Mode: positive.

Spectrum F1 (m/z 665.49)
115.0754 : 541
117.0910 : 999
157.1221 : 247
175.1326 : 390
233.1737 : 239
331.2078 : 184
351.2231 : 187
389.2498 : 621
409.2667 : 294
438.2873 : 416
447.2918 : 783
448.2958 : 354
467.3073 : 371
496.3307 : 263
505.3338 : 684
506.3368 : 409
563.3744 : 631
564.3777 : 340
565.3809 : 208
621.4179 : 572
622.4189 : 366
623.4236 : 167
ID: Small ions: 157.1221 C9H17O2+, 117.0910 C6H13O2+, 115.0754 C6H11O2+. Retention 8.7 min.

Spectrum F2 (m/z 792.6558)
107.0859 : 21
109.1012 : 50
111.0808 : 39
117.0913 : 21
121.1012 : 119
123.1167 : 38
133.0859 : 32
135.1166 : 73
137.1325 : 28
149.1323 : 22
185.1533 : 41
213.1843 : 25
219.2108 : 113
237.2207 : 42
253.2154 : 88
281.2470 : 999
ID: Small ions: 135.1166 C10H15+, 109.1012 C8H13+. Retention 8.7 min.

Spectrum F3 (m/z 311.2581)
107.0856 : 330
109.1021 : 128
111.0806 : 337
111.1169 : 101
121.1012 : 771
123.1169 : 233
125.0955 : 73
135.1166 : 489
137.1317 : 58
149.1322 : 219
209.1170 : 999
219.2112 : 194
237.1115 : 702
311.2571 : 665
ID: Small ions: 149.1322 C11H17+, 137.1317 C10H17+, 135.1166 C10H15+, 123.1169 C9H15+, 111.1169 C8H15+, 111.0806 C7H11O+, 107.0856 C8H11+. Retention 8.8 min.

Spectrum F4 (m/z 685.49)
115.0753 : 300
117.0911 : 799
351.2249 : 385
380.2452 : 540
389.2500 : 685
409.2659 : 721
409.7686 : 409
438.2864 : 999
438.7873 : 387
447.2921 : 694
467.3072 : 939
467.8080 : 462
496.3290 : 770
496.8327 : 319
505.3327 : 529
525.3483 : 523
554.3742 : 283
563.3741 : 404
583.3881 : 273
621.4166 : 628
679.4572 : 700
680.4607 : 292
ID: Small ions: 117.0911 C6H13O2+, 115.0753 C6H11O2+. Retention 8.8 min.

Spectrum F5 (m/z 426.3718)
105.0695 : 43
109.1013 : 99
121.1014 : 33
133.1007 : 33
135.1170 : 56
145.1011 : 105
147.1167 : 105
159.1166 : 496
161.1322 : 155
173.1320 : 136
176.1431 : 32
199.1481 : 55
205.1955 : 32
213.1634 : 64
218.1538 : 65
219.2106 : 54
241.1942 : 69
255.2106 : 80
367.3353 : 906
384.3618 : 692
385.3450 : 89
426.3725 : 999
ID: Small ions: 173.1320 C13H17+, 161.1322 C12H17+, 159.1166 C12H15+, 147.1167 C11H15+, 145.1011 C11H13+, 135.1170 C10H15+, 109.1013 C8H13+. Retention 8.9 min.

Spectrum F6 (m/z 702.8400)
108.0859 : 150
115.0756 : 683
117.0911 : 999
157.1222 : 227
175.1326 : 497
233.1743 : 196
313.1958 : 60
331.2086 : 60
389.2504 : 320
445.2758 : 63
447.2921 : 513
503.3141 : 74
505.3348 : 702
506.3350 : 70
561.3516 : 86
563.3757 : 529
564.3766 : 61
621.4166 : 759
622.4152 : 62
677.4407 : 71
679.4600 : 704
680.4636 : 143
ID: Small ions: 157.1222 C9H17O2+, 117.0911 C6H13O2+, 115.0756 C6H11O2+. Retention 8.9 min.

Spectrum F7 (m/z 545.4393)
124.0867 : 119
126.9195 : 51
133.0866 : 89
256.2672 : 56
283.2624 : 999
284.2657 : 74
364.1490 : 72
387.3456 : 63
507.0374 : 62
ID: Small ions: 124.0867 C6H10N3+. Retention 8.9 min.

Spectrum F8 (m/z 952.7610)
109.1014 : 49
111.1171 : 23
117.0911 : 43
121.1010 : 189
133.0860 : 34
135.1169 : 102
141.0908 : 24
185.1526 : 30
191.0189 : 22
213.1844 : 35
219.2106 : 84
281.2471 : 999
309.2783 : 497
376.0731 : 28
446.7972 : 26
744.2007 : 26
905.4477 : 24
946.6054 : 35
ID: Small ions: 135.1169 C10H15+. Retention 8.9 min.

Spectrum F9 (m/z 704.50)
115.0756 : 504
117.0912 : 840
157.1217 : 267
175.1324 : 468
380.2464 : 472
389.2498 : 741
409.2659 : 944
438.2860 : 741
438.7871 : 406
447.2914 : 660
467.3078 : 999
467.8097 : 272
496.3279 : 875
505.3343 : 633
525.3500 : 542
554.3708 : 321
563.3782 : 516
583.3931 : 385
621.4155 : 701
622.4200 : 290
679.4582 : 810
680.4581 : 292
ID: Small ions: 117.0912 C6H13O2+, 115.0756 C6H11O2+. Retention 9.0 min.

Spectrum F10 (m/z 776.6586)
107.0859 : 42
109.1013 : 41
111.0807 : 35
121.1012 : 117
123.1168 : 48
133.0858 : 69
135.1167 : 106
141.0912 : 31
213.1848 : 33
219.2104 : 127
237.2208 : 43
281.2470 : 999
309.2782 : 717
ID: Small ions: 135.1167 C10H15+, 133.0858 C6H13O3+. Retention 9.0 min.

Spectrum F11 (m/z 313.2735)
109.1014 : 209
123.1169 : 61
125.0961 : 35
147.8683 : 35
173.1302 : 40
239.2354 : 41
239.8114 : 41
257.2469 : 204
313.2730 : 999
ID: Small ions: 125.0961 C8H13O+, 123.1169 C9H15+, 109.1014 C8H13+. Retention 9.0 min.

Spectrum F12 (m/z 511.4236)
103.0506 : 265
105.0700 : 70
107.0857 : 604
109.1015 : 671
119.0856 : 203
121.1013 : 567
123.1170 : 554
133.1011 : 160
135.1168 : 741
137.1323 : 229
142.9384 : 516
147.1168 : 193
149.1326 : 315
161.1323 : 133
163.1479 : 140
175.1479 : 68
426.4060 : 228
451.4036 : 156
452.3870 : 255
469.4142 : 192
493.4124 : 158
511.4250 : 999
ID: Small ions: 163.1479 C12H19+, 161.1323 C12H17+, 149.1326 C11H17+, 147.1168 C11H15+, 137.1323 C10H17+, 135.1168 C10H15+, 133.1011 C10H13+, 123.1170 C9H15+, 119.0856 C9H11+, 109.1015 C8H13+, 107.0857 C8H11+, 105.0700 C8H9+, 103.0506 C3H7N2O2+. Retention 9.1 min.

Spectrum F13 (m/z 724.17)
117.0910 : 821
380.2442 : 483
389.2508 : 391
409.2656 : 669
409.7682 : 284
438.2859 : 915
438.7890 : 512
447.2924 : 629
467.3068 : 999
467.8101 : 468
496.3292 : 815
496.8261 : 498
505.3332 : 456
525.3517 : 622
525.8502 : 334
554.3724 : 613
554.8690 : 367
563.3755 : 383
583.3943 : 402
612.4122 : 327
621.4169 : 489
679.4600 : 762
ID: Small ions: 117.0910 C6H13O2+. Retention 9.2 min.

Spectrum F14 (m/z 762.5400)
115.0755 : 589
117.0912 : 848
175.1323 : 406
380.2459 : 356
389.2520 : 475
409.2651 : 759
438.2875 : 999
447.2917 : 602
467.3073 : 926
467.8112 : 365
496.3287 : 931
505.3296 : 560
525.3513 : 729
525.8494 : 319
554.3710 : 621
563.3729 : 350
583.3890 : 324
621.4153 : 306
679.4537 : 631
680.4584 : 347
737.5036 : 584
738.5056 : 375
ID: Small ions: 117.0912 C6H13O2+, 115.0755 C6H11O2+. Retention 9.5 min.

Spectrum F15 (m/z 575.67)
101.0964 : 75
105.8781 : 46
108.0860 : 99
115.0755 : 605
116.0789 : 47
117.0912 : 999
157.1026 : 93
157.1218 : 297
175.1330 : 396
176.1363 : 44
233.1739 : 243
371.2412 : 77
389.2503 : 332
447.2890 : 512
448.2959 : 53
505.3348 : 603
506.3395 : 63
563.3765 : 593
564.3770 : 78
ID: Small ions: 117.0912 C6H13O2+, 115.0755 C6H11O2+, 101.0964 C6H13O+. Retention 9.6 min.

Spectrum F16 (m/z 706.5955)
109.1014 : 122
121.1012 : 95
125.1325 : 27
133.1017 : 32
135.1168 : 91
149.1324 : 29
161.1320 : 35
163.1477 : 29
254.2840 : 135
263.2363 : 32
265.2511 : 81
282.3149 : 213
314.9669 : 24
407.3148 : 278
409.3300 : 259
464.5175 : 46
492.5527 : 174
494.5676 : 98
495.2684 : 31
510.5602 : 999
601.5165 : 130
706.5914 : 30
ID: Small ions: 135.1168 C10H15+, 109.1014 C8H13+. Retention 9.7 min.

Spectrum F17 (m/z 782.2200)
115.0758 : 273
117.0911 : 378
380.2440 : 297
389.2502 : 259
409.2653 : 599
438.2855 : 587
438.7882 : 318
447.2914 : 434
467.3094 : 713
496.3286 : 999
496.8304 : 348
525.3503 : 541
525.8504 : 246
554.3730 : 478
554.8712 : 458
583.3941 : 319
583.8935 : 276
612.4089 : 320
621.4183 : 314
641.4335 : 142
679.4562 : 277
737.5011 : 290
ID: Small ions: 117.0911 C6H13O2+, 115.0758 C6H11O2+. Retention 9.7 min.

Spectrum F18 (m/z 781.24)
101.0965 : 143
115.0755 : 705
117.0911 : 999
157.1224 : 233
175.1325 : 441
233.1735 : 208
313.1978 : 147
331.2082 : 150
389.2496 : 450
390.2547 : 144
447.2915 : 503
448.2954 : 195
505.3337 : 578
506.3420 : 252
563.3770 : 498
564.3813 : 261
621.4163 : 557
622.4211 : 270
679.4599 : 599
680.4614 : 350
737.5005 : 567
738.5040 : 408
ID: Small ions: 157.1224 C9H17O2+, 117.0911 C6H13O2+, 115.0755 C6H11O2+, 101.0965 C6H13O+. Retention 9.8 min.

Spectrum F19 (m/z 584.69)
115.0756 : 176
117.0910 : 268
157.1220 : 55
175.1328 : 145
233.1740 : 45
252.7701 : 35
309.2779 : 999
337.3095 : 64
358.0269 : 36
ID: Small ions: 157.1220 C9H17O2+, 117.0910 C6H13O2+, 115.0756 C6H11O2+. Retention 9.8 min.

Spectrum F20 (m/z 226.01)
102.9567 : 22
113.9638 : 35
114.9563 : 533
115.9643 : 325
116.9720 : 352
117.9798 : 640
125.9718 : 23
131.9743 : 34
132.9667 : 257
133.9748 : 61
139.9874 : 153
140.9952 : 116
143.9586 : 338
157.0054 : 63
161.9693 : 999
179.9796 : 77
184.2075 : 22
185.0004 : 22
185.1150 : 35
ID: Likely inorganic or metal-containing ion. Confidence 0.80. Retention 9.9 min.

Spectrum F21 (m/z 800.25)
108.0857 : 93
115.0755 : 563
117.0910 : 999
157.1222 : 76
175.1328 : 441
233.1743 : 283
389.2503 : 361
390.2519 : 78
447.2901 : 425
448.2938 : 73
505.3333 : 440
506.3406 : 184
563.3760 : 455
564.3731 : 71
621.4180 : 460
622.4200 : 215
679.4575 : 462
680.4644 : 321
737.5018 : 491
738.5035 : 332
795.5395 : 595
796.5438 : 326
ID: Small ions: 157.1222 C9H17O2+, 117.0910 C6H13O2+, 115.0755 C6H11O2+. Retention 9.9 min.

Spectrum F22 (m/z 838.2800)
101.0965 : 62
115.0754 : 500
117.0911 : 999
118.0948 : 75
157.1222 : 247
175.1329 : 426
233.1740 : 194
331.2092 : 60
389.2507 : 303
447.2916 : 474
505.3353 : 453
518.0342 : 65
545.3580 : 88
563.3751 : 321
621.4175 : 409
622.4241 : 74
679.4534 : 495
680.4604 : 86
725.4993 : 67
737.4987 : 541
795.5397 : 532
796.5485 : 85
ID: Small ions: 157.1222 C9H17O2+, 117.0911 C6H13O2+, 115.0754 C6H11O2+, 101.0965 C6H13O+. Retention 10.6 min.

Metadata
The study covers: Homo sapiens, Felis catus
MS platform: qExactive
Study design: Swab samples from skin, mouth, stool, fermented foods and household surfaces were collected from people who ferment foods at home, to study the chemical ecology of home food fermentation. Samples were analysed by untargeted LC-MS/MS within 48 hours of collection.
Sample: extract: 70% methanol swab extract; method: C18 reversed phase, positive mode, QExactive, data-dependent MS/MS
Data set: Fermentation Festival Samples GNPS
Keywords: Fermentation
Accession: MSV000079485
